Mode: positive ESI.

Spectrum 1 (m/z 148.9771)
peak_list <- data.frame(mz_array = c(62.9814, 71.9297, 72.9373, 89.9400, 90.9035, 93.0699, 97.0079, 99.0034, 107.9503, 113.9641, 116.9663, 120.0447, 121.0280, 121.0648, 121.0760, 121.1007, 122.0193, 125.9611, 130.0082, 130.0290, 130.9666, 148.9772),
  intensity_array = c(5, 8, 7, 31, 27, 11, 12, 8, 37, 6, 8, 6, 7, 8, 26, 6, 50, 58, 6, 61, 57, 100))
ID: Reads as inorganic or metal-containing ion. Retention 1.3 min.

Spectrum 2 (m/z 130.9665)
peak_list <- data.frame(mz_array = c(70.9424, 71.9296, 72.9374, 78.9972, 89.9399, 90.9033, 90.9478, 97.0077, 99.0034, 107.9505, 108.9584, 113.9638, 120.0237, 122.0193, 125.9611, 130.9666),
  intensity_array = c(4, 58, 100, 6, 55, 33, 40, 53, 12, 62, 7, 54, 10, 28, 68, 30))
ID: Reads as iron adduct ion (FeC2H5NO2+). Retention 1.2 min.

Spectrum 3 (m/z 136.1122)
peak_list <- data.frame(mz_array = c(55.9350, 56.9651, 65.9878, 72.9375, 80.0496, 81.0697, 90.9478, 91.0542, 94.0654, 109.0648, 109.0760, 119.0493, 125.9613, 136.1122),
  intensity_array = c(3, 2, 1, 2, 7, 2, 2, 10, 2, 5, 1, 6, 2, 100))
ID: The ion is C9H14N+. Retention 1.3 min.

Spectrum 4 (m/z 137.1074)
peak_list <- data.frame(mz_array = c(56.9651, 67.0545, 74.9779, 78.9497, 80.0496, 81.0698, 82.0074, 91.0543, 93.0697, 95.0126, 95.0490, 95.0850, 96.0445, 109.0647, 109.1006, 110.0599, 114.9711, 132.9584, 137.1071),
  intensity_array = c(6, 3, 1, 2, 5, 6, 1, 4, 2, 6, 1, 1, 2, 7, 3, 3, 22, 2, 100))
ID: Tentative composition C8H13N2+. Retention 1.3 min.

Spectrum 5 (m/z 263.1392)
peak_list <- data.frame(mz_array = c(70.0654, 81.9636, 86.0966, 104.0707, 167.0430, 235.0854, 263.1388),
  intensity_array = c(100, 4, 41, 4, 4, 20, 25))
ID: Tentative composition C14H19N2O3+. Retention 1.2 min.
Chance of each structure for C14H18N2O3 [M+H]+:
Prolylyphenylalanine, O=C(O)C(Cc1ccccc1)NC(=O)C1CCCN1 10%
none of these 90%
Assigned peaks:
m/z 70.0654 C4H8N+
m/z 86.0966 C5H12N+
m/z 104.0707 C4H10NO2+
m/z 263.1388 C14H19N2O3+ (precursor)

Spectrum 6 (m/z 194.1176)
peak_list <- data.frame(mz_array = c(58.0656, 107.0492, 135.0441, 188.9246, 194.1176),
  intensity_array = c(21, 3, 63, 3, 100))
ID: Tentatively (4-carboxyphenyl)methyl-trimethylazanium, C[N+](C)(C)Cc1ccc(C(=O)O)cc1 (C11H16NO2, [M]+). Retention 1.1 min.
Chance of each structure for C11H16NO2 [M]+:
(4-carboxyphenyl)methyl-trimethylazanium, C[N+](C)(C)Cc1ccc(C(=O)O)cc1 58%
(3-carboxyphenyl)methyl-trimethylazanium, C[N+](C)(C)Cc1cccc(C(=O)O)c1 6%
none of these 36%
Assigned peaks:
m/z 58.0656 C3H8N+
m/z 107.0492 C7H7O+ loss of C4H9NO
m/z 135.0441 C8H7O2+ loss of C3H9N
m/z 194.1176 C11H16NO2+ (precursor)

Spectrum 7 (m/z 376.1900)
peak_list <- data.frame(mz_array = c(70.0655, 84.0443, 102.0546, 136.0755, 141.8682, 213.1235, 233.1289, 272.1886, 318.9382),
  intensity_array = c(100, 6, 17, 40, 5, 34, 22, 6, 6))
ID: Tentative composition C16H30N3O5S+. This scan alone may not settle the call. Retention 1.1 min.
Assigned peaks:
m/z 70.0655 C4H8N+
m/z 84.0443 C4H6NO+
m/z 102.0546 C4H8NO2+
m/z 136.0755 C8H10NO+
m/z 213.1235 C10H17N2O3+
m/z 233.1289 C13H17N2O2+

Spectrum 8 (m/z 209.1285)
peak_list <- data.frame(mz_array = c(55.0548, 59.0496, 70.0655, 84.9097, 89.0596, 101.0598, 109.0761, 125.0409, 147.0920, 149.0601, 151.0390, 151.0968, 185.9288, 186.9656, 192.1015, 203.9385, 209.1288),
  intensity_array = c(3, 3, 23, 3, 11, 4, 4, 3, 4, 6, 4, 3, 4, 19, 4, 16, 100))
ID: Tentative composition C11H17N2O2+. Retention 1.1 min.
Assigned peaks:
m/z 55.0548 C4H7+
m/z 59.0496 C3H7O+
m/z 70.0655 C4H8N+
m/z 101.0598 C5H9O2+
m/z 109.0761 C6H9N2+
m/z 147.0920 C9H11N2+ loss of C2H6O2
m/z 149.0601 C9H9O2+ loss of C2H8N2
m/z 192.1015 C11H14NO2+ loss of NH3
m/z 209.1288 C11H17N2O2+ (precursor)

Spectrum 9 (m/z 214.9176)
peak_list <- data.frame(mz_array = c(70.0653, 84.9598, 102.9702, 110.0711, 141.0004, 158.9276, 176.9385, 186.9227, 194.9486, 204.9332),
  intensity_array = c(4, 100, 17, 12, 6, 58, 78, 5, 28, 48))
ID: Reads as inorganic or metal-containing ion. Retention 1.3 min.

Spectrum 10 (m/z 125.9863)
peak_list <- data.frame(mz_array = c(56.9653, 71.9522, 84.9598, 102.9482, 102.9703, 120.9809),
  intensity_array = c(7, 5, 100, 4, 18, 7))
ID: Reads as calcium adduct ion (CaC3H4NO2+). Retention 1.2 min.

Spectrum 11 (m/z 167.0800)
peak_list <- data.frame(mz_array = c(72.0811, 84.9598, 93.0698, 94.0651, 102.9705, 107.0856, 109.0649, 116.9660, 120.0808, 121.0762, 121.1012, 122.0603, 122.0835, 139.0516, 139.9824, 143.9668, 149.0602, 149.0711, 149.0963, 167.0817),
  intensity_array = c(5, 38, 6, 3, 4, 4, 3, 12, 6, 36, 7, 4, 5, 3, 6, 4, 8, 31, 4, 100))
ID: Likely formula C8H10N2O2 ([M+H]+, ion C8H11N2O2+). Retention 1.3 min.

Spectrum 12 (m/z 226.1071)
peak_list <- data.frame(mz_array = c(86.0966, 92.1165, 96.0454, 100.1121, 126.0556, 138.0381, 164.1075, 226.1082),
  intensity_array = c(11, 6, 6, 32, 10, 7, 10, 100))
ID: The ion is C11H16NO4+. This scan alone may not settle the call. Retention 1.2 min.

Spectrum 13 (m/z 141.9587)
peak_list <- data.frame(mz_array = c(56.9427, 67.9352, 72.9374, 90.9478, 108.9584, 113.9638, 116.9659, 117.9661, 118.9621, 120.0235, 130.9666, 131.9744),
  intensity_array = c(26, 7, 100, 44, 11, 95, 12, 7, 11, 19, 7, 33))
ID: Reads as inorganic or metal-containing ion. Retention 1.1 min.

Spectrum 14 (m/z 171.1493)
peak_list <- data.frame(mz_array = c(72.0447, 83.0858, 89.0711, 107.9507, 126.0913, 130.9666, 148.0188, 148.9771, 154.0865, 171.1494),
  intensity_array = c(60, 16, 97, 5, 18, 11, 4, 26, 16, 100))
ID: Tentatively 3-Cyclohexyl-1,1-dimethylurea, CN(C)C(=O)NC1CCCCC1 (C9H18N2O, [M+H]+). Retention 1.2 min.
Chance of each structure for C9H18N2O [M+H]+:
3-Cyclohexyl-1,1-dimethylurea, CN(C)C(=O)NC1CCCCC1 60%
none of these 40%
Assigned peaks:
m/z 72.0447 C3H6NO+ loss of C6H13N
m/z 83.0858 C6H11+ loss of C3H8N2O
m/z 89.0711 C3H9N2O+ loss of C6H10
m/z 126.0913 C7H12NO+ loss of C2H7N
m/z 171.1494 C9H19N2O+ (precursor)

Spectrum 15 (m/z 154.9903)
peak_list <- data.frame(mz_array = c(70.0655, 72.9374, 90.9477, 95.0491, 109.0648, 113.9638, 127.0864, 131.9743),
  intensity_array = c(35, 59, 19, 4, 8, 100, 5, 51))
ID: Reads as inorganic or metal-containing ion. Retention 1.4 min.

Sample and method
Organism: Homo sapiens
MS platform: Q Exactive
Material: saliva
Time: 19:00 h
Extract: 80% methanol
Data set: SEED - Saliva Dataset
Keywords: saliva, human, SEED
Repository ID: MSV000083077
